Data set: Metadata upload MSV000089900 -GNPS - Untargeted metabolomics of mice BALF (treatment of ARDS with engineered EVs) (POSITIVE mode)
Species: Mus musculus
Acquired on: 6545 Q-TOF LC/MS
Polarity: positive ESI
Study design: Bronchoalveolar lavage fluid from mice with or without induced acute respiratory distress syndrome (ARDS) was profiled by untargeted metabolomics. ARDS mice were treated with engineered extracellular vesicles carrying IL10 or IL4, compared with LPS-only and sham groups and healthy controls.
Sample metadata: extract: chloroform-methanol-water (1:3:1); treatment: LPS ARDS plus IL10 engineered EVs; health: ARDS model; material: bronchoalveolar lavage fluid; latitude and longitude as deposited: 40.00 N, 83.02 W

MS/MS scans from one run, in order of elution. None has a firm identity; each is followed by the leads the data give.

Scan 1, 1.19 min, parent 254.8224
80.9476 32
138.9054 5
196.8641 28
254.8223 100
Probably not a sample metabolite as such: salt cluster ion, Cl4Na5+. Confidence 0.97.

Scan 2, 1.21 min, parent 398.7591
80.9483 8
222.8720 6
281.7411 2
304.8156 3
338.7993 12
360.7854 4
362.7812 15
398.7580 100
Likely inorganic or metal-containing ion. This scan alone may not settle the call. Confidence 0.74.

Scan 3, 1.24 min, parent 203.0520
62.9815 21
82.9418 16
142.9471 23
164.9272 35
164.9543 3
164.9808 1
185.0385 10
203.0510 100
Likely inorganic or metal-containing ion. Confidence 0.80.

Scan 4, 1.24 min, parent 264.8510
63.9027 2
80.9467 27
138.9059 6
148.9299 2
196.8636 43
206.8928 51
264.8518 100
Likely inorganic or metal-containing ion. Confidence 0.80.

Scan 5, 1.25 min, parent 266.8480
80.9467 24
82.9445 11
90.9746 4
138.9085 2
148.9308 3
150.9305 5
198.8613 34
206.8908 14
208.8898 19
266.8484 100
Likely inorganic or metal-containing ion. Confidence 0.80.

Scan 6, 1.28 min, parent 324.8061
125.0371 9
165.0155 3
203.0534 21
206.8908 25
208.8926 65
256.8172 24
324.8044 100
Likely inorganic or metal-containing ion. Confidence 0.80.

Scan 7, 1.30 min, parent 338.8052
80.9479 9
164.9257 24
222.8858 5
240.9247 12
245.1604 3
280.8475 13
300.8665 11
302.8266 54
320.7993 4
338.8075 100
Likely inorganic or metal-containing ion. Confidence 0.80.

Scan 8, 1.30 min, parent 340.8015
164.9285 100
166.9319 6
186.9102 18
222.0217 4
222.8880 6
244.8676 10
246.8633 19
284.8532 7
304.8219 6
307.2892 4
Likely inorganic or metal-containing ion. Confidence 0.80.

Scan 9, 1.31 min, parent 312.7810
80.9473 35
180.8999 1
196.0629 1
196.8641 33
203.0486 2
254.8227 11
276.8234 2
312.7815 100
Probably not a sample metabolite as such: salt cluster ion, Cl5Na6+. Confidence 0.91.

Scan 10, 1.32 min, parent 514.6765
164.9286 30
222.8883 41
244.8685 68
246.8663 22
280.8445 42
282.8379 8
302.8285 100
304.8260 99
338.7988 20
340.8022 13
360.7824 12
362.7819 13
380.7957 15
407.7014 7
Likely inorganic or metal-containing ion. Confidence 0.80.

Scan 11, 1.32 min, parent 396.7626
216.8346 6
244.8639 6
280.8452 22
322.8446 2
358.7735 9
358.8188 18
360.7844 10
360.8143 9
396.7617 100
Likely inorganic or metal-containing ion. Confidence 0.80.

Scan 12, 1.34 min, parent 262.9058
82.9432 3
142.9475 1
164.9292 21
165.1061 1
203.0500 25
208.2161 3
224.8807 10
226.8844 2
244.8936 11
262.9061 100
Likely inorganic or metal-containing ion. Confidence 0.80.

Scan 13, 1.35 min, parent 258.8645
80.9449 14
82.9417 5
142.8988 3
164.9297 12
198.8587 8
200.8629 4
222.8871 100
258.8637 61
Likely inorganic or metal-containing ion. Confidence 0.80.

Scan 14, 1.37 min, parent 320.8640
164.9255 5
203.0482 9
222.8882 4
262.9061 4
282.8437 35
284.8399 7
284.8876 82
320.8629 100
Likely inorganic or metal-containing ion. Confidence 0.80.

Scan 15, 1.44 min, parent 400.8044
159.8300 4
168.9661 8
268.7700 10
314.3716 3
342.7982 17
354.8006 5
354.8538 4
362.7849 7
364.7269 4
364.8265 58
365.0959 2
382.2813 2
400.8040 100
Likely inorganic or metal-containing ion. This scan alone may not settle the call. Confidence 0.78.

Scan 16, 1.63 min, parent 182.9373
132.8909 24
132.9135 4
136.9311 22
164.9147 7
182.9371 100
Ion formula probably C5H2ClNaO2P+.

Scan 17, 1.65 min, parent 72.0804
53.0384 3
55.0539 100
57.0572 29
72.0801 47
Composition C4H10N+; not identified further. This scan alone may not settle the call. Confidence 0.98.
Fragment ions: 55.0539: C4H7+ loss of NH3 | 72.0801: C4H10N+ precursor

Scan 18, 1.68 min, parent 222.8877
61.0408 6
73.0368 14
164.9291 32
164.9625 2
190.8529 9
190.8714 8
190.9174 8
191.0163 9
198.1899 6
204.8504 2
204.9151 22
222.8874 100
Likely inorganic or metal-containing ion. This scan alone may not settle the call. Confidence 0.78.

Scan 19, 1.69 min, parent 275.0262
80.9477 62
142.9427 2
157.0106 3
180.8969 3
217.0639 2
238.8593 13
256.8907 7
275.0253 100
Likely inorganic or metal-containing ion. Confidence 0.80.

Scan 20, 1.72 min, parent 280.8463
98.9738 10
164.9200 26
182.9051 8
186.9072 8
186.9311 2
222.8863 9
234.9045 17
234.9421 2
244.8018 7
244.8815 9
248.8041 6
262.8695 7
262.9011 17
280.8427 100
Likely inorganic or metal-containing ion. This scan alone may not settle the call. Confidence 0.78.

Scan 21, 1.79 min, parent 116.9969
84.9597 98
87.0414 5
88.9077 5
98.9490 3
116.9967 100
Likely inorganic or metal-containing ion. This scan alone may not settle the call. Confidence 0.78.

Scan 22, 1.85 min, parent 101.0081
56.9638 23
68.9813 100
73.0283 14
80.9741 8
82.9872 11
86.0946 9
Likely inorganic or metal-containing ion. Confidence 0.80.

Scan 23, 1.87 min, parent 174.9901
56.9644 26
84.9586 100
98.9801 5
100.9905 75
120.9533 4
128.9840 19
Probably not a sample metabolite as such: calcium adduct ion, CaC4H7O5+. Confidence 0.93.

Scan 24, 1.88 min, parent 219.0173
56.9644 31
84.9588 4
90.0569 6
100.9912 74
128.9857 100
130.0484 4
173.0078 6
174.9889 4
Probably not a sample metabolite as such: calcium adduct ion, CaC6H11O6+. Confidence 0.86.

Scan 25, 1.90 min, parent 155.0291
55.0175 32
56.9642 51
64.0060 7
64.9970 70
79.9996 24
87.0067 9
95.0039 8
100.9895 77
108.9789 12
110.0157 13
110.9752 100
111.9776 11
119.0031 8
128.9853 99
Formula: undetermined. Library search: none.

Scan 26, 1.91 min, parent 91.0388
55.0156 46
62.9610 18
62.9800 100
C3H7O3+; most likely C3H6O3 as [M+H]+. No structure assigned. Much of the strong signal is not assigned to this ion.

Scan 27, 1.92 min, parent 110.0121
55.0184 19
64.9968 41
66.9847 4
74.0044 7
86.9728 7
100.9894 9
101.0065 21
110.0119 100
Likely inorganic or metal-containing ion. This scan alone may not settle the call. Confidence 0.78.

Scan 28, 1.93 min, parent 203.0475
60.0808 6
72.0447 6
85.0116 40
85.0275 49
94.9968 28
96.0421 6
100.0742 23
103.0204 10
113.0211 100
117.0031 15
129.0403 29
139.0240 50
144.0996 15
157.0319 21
Formula: undetermined. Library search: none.

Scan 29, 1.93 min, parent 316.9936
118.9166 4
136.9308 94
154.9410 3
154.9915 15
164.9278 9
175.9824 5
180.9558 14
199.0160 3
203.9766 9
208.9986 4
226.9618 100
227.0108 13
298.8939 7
Likely inorganic or metal-containing ion. Confidence 0.80.
